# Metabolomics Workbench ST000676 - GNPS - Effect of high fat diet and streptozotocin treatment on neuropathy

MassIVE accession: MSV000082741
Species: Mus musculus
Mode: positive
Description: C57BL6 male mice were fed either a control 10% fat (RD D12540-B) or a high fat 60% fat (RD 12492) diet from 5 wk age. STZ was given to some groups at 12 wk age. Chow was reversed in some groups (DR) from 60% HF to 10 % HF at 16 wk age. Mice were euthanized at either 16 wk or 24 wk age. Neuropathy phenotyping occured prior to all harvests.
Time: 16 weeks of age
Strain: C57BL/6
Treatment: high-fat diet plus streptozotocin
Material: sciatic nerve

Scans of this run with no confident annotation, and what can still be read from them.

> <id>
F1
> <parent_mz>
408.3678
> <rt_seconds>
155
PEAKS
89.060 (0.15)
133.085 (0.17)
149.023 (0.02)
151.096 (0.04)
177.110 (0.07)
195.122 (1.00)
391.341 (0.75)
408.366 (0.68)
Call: [M+NH4]+ of C22H46O5; a weak lead is 2-[2-[2-(2-tetradecoxyethoxy)ethoxy]ethoxy]ethanol, CCCCCCCCCCCCCCOCCOCCOCCOCCO or something close to it. Estimated probability 0.51.
Peak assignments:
195.122: C8H19O5+
391.341: C22H47O5+ loss of NH3
408.366: precursor
Possible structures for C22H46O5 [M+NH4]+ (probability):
2-[2-[2-(2-tetradecoxyethoxy)ethoxy]ethoxy]ethanol, CCCCCCCCCCCCCCOCCOCCOCCOCCO: 51%
none of these: 49%

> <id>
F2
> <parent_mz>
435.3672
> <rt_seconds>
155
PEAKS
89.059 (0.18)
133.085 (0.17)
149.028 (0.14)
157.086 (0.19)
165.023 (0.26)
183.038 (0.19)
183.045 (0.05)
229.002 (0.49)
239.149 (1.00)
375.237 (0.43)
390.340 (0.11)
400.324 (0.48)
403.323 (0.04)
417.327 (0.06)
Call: [M+H]+ of C24H50O6; a weak lead is CCCCCCCCCCCCCCOCCOCCOCCOCCOCCO or something close to it.

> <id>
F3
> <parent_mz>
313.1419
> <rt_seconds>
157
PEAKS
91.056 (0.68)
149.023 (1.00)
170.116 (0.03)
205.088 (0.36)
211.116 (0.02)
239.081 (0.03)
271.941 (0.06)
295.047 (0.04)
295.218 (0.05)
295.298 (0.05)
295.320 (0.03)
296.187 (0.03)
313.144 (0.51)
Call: Ion formula probably C19H21O4+. This ion alone may not settle the call.

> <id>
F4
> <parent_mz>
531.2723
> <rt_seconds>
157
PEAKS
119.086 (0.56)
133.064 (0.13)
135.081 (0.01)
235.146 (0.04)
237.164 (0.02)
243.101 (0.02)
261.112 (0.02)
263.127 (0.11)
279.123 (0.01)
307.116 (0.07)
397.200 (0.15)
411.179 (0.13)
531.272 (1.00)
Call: Ion formula probably C33H39O6+. This ion alone may not settle the call. Estimated probability 0.87.
Peak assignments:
119.086: C9H11+
133.064: C9H9O+
235.146: C18H19+
243.101: C15H15O3+
263.127: C15H19O4+
307.116: C16H19O6+
397.200: C24H29O5+
411.179: C24H27O6+
531.272: precursor

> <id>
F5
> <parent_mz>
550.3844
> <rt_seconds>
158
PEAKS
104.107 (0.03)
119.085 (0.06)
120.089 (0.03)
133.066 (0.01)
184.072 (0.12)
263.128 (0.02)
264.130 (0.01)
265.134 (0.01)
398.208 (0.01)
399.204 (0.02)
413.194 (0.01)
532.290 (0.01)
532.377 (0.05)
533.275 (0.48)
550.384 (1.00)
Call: The ion is C28H57NO7P+.

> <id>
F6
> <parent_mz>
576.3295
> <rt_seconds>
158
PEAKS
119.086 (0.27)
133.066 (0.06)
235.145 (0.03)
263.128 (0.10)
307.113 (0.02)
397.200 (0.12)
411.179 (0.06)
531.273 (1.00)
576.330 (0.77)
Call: Mass differences fit C2H7N to 531.273. By mass alone: 119.086 C9H11+. Candidate ion formulas, none certain: C28H51NO9P+, score 0.20.

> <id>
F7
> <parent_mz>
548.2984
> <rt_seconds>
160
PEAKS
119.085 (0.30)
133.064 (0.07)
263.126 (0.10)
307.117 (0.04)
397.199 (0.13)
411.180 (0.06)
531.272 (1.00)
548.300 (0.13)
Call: Ion C33H42NO6+, likely [M+NH4]+ of C33H38O6; structure open. Estimated probability 0.90.
Peak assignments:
119.085: C9H11+
133.064: C9H9O+
263.126: C15H19O4+
307.117: C16H19O6+
397.199: C24H29O5+
411.180: C24H27O6+
531.272: C33H39O6+ loss of NH3
548.300: precursor

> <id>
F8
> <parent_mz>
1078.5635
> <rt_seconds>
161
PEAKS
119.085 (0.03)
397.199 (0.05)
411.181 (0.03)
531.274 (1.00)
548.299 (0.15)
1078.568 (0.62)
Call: Ion formula probably C66H80NO12+. This ion alone may not settle the call. Some main peaks are unassigned, so the spectrum may be mixed.

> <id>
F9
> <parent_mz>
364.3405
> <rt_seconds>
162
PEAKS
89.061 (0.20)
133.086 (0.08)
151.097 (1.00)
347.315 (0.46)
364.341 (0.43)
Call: Likely 2-[2-(2-tetradecoxyethoxy)ethoxy]ethanol, CCCCCCCCCCCCCCOCCOCCOCCO or a close isomer (C20H42O4, [M+NH4]+). Likely class: Organooxygen compounds. Estimated probability 0.72.
Peak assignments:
151.097: C6H15O4+
347.315: C20H43O4+ loss of NH3
364.341: precursor
Possible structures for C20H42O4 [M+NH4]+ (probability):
2-[2-(2-tetradecoxyethoxy)ethoxy]ethanol, CCCCCCCCCCCCCCOCCOCCOCCO: 72%
none of these: 28%

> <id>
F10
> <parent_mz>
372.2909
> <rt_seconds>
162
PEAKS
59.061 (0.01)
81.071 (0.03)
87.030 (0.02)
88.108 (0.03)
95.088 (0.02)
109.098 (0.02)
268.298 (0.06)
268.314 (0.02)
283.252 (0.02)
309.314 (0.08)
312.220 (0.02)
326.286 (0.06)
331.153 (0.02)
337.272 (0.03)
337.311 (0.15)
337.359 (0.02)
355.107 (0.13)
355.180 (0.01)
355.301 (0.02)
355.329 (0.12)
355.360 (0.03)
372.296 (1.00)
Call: Mass differences fit CH2O2 to 326.286. By mass alone: 59.061 C2H7N2+.

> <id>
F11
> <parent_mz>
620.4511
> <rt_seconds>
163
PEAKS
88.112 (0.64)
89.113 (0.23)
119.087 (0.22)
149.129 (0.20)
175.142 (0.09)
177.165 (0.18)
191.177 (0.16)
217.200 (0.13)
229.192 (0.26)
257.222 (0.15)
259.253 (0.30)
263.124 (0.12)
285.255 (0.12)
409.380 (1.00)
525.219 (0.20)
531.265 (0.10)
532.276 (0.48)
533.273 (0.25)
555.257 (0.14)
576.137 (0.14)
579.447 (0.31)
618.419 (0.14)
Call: Ion formula probably C36H62NO7+. A better scan would help confirm this.

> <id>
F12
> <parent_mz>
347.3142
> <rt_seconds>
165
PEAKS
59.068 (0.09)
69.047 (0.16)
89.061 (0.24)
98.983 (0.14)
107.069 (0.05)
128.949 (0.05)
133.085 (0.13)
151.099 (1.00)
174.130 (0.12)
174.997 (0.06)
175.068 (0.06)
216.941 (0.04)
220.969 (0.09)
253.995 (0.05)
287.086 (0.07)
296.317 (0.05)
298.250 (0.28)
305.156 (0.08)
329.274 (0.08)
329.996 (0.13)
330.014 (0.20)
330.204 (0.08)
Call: Ion formula probably C20H43O4+.

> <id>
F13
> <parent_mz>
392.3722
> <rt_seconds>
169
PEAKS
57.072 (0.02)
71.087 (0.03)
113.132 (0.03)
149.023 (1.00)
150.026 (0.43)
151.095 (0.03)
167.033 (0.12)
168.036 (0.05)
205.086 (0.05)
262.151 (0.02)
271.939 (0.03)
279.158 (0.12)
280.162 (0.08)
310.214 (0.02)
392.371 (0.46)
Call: Ion formula probably C22H50NO4+. This spectrum alone may not be enough to confirm it.

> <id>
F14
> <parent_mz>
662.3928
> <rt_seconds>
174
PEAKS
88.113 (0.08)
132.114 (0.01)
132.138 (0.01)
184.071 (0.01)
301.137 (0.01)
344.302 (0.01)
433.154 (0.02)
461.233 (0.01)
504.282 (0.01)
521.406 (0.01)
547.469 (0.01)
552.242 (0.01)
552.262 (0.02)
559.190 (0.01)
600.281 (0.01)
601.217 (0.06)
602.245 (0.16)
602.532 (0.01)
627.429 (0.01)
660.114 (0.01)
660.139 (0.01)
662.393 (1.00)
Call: By mass alone: 132.138 C7H18NO+, 88.113 C5H14N+.

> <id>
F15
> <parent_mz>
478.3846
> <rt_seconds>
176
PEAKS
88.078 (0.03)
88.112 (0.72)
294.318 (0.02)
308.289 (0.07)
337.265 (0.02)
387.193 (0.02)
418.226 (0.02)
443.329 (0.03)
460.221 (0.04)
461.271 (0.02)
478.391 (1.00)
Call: Ion formula probably C29H52NO4+. A better scan would help confirm this. Estimated probability 0.86.
Peak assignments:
88.112: C5H14N+
478.391: precursor

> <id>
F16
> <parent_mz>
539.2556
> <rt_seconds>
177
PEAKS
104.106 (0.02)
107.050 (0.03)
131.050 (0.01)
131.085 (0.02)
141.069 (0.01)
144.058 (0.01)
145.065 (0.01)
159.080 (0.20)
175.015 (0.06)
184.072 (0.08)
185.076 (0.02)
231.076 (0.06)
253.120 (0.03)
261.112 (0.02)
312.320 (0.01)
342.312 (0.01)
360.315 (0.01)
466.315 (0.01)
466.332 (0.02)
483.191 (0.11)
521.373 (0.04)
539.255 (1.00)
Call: By mass alone: 131.085 C10H11+, 107.050 C7H7O+, 104.106 C5H14NO+.

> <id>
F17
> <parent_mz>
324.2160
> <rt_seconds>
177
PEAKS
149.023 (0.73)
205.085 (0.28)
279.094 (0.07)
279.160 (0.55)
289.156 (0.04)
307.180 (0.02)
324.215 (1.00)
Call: The ion is C18H30NO4+. A better scan would help confirm this. Estimated probability 0.95.
Peak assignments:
149.023: C8H5O3+
279.160: C16H23O4+ loss of C2H7N
324.215: precursor

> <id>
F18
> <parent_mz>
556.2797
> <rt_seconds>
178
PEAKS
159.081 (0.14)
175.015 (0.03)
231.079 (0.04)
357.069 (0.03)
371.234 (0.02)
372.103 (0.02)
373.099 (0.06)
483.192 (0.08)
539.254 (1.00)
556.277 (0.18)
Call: Mass differences fit NH3 to 539.254. Candidate ion formulas, none certain: C30H42N3O5S+, score 0.16.

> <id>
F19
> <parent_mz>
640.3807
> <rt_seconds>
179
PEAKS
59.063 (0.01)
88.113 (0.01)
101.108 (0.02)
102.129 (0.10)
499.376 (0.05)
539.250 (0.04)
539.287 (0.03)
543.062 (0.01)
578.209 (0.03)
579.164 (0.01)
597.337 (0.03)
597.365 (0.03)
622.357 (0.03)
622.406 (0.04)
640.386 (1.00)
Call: By mass alone: 101.108 C5H13N2+, 88.113 C5H14N+.

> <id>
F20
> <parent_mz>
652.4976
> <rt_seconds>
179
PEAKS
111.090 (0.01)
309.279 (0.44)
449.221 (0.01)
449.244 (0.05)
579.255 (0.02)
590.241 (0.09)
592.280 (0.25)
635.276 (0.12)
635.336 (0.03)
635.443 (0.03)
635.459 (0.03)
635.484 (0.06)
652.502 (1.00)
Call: The ion is C34H70NO10+. A better scan would help confirm this.

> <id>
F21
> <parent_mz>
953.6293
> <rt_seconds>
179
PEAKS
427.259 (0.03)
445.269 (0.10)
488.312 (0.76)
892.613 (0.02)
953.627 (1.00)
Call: Tentatively the lipid LPE O-18:1 (C23H48NO6P, [2M+Na]+). This ion alone may not settle the call. Estimated probability 0.69.

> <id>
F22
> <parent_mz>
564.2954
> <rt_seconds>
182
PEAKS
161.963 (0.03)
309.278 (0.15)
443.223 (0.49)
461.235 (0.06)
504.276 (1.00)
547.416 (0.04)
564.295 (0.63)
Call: Mass differences fit C2H4O2 to 504.276. Candidate ion formulas, none certain: C30H46NO7S+, score 0.10.
